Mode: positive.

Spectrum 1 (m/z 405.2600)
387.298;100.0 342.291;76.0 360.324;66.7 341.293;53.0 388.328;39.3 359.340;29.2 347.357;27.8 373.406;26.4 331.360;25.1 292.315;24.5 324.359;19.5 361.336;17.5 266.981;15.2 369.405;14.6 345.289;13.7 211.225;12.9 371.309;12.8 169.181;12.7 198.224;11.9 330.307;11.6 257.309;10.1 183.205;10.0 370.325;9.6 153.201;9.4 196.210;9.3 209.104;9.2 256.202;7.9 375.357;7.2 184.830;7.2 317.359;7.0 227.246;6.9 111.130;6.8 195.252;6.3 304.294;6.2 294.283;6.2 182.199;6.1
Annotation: Tentative composition C22H38NaO5+. Some main peaks are unassigned, so the spectrum may be mixed. It comes off at 319 s.

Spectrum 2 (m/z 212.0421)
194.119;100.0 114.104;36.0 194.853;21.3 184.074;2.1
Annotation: The ion is C4H11N3O5P+. This scan alone may not settle the call. Some main peaks are unassigned, so the spectrum may be mixed. It comes off at 216 s.

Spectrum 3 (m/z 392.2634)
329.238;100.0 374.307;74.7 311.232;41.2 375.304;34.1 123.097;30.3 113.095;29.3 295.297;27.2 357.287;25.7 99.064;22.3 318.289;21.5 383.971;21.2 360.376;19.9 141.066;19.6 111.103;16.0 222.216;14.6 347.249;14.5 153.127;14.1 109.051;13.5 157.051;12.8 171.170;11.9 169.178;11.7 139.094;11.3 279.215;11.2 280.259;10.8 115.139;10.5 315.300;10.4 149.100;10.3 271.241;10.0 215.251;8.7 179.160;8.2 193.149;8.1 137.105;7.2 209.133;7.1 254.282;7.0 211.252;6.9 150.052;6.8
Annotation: Tentative composition C19H38NO7+. This scan alone may not settle the call. Some main peaks are unassigned, so the spectrum may be mixed. It comes off at 288 s.

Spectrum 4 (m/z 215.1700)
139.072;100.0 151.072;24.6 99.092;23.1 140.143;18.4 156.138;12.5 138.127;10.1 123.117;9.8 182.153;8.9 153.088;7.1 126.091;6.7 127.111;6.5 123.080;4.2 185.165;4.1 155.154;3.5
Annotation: Small ions: 140.143 C9H18N+. It comes off at 233 s.

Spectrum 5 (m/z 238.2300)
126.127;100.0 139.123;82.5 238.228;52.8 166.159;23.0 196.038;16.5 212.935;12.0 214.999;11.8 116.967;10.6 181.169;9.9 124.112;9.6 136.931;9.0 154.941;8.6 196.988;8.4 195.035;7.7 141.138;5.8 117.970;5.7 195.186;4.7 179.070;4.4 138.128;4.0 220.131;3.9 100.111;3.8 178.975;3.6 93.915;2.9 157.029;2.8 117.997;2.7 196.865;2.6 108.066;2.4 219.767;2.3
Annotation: No annotation. It comes off at 54 s.

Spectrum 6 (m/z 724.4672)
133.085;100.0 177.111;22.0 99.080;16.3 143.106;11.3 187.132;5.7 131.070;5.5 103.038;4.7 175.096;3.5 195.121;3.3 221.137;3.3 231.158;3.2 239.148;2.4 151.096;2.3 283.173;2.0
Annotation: Tentative composition C32H70NO16+. It comes off at 256 s.
Structure candidates for C32H66O16 [M+NH4]+, most likely first: OCCOCCOCCOCCOCCOCCOCCOCCCCOCCOCCOCCOCCOCCOCCOCCO (in silico) 0.16; something else 0.84

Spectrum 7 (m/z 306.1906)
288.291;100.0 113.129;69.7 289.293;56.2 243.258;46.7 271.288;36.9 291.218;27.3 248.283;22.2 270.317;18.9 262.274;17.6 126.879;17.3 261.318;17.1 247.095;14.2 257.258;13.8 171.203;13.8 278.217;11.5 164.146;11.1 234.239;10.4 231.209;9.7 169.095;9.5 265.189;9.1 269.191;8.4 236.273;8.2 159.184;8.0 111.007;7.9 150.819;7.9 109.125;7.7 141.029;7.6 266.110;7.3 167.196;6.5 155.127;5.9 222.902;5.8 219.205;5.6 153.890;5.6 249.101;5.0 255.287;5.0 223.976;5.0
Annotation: Unknown. It comes off at 317 s.

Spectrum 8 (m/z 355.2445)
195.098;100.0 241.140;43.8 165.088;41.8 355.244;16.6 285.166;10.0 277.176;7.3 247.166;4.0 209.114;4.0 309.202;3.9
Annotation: Unassigned. It comes off at 282 s.

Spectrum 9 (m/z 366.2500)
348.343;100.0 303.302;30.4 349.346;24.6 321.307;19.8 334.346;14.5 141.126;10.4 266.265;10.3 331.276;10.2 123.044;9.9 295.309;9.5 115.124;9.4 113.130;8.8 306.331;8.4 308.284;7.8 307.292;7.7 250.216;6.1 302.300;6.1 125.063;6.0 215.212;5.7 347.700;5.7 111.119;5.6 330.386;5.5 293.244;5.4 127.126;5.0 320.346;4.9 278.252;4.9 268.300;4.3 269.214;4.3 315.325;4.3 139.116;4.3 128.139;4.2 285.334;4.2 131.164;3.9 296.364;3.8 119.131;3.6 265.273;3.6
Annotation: Small ions: 123.044 C7H7O2+, 115.124 C6H15N2+. It comes off at 327 s.

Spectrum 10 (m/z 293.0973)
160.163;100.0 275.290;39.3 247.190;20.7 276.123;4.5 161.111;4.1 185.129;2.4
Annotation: The ion is C10H17N2O8+. This scan alone may not settle the call. Some main peaks are unassigned, so the spectrum may be mixed. It comes off at 159 s.

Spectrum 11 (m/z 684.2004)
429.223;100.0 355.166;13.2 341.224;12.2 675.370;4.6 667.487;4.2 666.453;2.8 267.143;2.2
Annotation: Reads as siloxane background ion. This scan alone may not settle the call. It comes off at 224 s.

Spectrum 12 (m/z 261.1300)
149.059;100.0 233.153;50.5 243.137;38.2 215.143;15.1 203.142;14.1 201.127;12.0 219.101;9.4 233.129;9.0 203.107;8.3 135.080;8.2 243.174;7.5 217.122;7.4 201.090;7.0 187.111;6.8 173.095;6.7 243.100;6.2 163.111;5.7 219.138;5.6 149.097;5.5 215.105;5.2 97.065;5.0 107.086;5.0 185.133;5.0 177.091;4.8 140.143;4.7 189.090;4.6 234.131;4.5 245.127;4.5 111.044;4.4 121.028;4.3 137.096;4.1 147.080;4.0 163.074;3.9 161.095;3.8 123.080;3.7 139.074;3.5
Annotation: Small ions: 149.097 C10H13O+, 107.086 C8H11+. It comes off at 360 s.

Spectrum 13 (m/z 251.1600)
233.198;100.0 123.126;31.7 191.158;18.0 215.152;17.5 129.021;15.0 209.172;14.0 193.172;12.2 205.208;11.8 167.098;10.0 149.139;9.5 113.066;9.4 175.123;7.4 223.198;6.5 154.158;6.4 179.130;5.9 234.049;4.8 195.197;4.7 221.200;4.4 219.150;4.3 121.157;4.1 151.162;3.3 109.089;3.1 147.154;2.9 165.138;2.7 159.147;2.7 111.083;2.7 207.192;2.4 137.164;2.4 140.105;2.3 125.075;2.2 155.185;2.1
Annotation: Small ions: 149.139 C5H17N4O+. It comes off at 352 s.

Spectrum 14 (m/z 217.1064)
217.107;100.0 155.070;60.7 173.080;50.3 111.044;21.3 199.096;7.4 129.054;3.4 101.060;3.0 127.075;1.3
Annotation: Precursor loses H2O to 199.096. Tentative composition C10H17O5+. This spectrum alone may not be enough to confirm it. It comes off at 277 s.
Structure candidates, most likely first: Lactone G (AA-DEG), O=C1CCCCC(=O)OCCOCCO1 as [M+H]+ 0.27; bis(2-hydroxyethyl) hexanedioate, O=C(CCCCC(=O)OCCO)OCCO as [M+H-H2O]+ 0.11; something else 0.62

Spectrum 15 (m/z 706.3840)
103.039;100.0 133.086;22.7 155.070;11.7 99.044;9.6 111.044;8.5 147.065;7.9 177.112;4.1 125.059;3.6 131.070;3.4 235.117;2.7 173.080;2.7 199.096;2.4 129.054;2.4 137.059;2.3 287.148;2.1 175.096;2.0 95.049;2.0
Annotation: Small ions: 103.039 C4H7O3+. Formula candidates: C30H60NO17+ (score 0.37, explains 100%). It comes off at 251 s.

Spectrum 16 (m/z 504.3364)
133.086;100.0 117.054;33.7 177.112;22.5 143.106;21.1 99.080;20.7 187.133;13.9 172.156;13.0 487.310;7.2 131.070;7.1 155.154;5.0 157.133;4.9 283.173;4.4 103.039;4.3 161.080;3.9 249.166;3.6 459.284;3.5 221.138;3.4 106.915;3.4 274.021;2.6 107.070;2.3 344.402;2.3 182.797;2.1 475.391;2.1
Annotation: Ion C22H50NO11+, likely [M+NH4]+ of C22H46O11; structure open. Class: Organooxygen compounds. It comes off at 237 s.
Structure candidates for C22H46O11 [M+NH4]+, most likely first: OCCOCCOCCOCCOCCCCOCCOCCOCCOCCOCCO 0.05; CCOCCOCCOCCOCCOCCOCCOCCOCCOCCOCCO 0.05; CCCCOC(O)COCCOCCOCCOCCOCCOCCOCCOCCO 0.04; something else 0.86

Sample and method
Organism or sample type: Homo sapiens
Instrument: LTQ Orbitrap Velos
Preparation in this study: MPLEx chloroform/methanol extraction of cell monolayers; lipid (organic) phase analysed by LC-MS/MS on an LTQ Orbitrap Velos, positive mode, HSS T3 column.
Run details: time: 12 h; material: primary human airway epithelial cells; method: lipidomics LC-MS/MS positive mode, HSS T3 column, LTQ Orbitrap Velos; treatment: icMERS-CoV infection
Study: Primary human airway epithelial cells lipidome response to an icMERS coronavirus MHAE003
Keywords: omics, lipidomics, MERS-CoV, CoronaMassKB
